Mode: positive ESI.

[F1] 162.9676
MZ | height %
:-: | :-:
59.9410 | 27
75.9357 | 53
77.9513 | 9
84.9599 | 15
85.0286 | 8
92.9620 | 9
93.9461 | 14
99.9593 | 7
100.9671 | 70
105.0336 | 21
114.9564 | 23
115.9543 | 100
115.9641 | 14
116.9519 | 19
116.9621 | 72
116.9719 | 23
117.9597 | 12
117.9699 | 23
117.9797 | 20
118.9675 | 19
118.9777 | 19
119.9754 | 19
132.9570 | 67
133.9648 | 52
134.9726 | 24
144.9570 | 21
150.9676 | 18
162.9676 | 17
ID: Likely inorganic or metal-containing ion. Confidence 0.80. Observed at 14 s.

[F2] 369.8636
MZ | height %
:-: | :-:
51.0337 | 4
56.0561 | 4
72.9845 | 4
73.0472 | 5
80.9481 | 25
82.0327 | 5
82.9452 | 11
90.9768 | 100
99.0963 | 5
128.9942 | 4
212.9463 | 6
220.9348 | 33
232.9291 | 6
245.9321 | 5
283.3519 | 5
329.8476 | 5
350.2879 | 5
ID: Likely inorganic or metal-containing ion. Confidence 0.65. Observed at 15 s.

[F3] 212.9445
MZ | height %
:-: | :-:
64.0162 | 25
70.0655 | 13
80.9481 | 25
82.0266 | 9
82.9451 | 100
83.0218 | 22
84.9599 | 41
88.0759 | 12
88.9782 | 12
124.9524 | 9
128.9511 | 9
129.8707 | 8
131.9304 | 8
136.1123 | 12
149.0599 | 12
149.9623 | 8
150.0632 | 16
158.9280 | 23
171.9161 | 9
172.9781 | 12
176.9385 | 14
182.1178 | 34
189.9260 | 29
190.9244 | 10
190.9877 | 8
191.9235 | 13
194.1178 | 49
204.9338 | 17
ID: No formula scored well. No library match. Observed at 15 s.

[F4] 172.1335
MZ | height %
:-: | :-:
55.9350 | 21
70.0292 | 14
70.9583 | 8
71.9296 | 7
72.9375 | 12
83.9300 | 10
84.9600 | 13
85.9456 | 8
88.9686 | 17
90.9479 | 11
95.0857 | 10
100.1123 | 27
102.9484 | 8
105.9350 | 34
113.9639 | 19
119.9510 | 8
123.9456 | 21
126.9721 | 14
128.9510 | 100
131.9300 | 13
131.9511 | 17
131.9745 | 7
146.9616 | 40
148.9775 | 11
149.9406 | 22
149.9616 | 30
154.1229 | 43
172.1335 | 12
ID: C9H18NO2+; most likely C9H17NO2 as [M+H]+. No structure assigned. Much of the strong signal is not assigned to this ion. Observed at 17 s.

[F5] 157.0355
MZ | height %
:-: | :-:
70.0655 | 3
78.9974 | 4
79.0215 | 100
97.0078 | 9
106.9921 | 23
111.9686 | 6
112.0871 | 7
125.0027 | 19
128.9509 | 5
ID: Ion formula probably C4H13O2S2+. Confidence 0.51. Observed at 19 s.
Annotated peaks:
  79.0215 C2H7OS+ (loss of C2H6OS)

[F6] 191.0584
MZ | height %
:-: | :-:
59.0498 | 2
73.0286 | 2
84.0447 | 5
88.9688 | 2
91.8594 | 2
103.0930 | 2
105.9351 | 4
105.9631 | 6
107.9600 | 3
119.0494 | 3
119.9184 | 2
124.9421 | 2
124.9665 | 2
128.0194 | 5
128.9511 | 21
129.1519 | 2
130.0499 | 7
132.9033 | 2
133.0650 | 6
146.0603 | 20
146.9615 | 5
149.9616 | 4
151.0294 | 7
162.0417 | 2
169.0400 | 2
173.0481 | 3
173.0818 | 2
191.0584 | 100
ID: Precursor loses H2O to 173.0481. Low-mass fragments fit 84.0447 C4H6NO+, 73.0286 C3H5O2+, 59.0498 C3H7O+. Commonly read as 84.0447 (glutamate or glutamine fragment), though other structures fit. No formula scored well. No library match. Observed at 20 s.

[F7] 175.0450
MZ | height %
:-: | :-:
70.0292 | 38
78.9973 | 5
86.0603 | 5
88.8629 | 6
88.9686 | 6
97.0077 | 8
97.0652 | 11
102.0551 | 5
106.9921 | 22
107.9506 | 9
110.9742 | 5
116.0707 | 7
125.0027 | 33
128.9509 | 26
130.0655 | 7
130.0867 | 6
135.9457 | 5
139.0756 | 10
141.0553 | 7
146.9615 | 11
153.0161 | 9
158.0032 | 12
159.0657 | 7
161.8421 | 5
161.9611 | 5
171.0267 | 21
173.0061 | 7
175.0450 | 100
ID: Low-mass fragments fit 141.0553 C7H9O3+, 130.0655 C9H8N+. Commonly read as 130.0655 (indole methylene), though other structures fit. No formula scored well. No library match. Observed at 25 s.

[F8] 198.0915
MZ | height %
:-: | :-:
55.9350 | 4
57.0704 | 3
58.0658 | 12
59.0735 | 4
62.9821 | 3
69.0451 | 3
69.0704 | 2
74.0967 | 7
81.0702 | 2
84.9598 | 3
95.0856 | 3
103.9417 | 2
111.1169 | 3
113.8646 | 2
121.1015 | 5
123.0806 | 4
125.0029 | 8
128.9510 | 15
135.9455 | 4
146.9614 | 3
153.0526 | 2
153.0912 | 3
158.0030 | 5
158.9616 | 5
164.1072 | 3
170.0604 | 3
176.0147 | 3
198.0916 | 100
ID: Precursor loses C2H4 to 170.0604. Low-mass fragments fit 121.1015 C9H13+, 74.0967 C4H12N+, 58.0658 C3H8N+, 57.0704 C4H9+. No formula scored well. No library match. Observed at 117 s.

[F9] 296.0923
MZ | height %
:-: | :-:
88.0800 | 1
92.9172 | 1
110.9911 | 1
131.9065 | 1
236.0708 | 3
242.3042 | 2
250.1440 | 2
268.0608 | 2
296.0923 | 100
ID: Ion formula probably C17H14NO4+. Observed at 118 s.

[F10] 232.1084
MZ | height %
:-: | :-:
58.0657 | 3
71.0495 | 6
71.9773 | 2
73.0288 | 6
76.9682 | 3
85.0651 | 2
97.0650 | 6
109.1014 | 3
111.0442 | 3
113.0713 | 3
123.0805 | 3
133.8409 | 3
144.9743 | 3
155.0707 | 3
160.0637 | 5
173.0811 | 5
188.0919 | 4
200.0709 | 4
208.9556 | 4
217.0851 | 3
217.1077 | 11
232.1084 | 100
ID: Ion formula probably C12H14N3O2+. This ion alone may not settle the call. Observed at 131 s.

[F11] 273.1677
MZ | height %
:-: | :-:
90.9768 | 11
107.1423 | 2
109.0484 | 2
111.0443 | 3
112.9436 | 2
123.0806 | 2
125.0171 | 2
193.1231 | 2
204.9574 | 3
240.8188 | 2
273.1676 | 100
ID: Ion formula probably C12H26NaO5+. This ion alone may not settle the call. Observed at 157 s.

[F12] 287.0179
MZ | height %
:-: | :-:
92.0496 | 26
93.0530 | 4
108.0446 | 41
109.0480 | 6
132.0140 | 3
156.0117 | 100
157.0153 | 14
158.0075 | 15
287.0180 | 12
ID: Low-mass fragments fit 108.0446 C6H6NO+. No formula scored well. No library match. Observed at 160 s.

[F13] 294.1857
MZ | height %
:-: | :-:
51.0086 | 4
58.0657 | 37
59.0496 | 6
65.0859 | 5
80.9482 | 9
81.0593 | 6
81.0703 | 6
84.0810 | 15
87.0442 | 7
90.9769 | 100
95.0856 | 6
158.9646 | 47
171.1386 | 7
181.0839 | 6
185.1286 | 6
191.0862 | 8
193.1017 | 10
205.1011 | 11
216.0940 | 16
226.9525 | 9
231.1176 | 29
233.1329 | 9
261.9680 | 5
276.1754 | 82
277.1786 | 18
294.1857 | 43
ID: C20H24NO+; most likely C20H23NO as [M+H]+. No structure assigned. Class: Dibenzocycloheptenes. Confidence 0.96. Observed at 187 s.
Annotated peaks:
  58.0657 C3H8N+
  59.0496 C3H7O+
  81.0703 C6H9+
  84.0810 C5H10N+
  95.0856 C7H11+
  191.0862 C15H11+
  193.1017 C15H13+
  205.1011 C16H13+ (loss of C4H11NO)
  216.0940 C17H12+•
  231.1176 C18H15+ (loss of C2H9NO)
  233.1329 C18H17+ (loss of C2H7NO)
  276.1754 C20H22N+ (loss of H2O)
  294.1857 C20H24NO+ precursor
Candidates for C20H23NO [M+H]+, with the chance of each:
  E-10-Hydroxyamitriptyline, CN(C)CCC=C1c2ccccc2CC(O)c2ccccc21, p=30%
  CN(C)CCCC1(O)c2ccccc2C=Cc2ccccc21, p=14%
  CN(C)CCCC1(O)C=c2ccccc2=Cc2ccccc21, p=6%
  something else, p=50%

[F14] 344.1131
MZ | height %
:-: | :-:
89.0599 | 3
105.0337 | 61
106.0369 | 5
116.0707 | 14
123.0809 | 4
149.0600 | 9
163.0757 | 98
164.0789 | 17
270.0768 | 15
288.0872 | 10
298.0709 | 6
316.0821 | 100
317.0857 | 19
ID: C18H18NO6+; most likely C18H17NO6 as [M+H]+. No structure assigned. This scan alone may not settle the call. Confidence 0.72. Observed at 197 s.
Annotated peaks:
  105.0337 C7H5O+
  116.0707 C5H10NO2+
  123.0809 C8H11O+
  149.0600 C9H9O2+
  163.0757 C10H11O2+
  270.0768 C15H12NO4+ (loss of C3H6O2)
  288.0872 C15H14NO5+ (loss of C3H4O)
  298.0709 C16H12NO5+ (loss of C2H6O)
  316.0821 C16H14NO6+ (loss of C2H4)

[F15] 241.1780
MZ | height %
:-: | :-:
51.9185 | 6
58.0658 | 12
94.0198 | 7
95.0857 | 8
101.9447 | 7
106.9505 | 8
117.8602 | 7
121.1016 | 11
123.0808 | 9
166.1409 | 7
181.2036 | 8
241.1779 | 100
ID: Composition C12H26NaO3+; not identified further. This ion alone may not settle the call. Observed at 201 s.

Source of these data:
Instrument: Q Exactive
Run details: method: C18 positive mode DDA Q Exactive; run type: pooled QC
Title: Maternal Infant Mouse Antibiotics
Keywords: antibiotics, milk
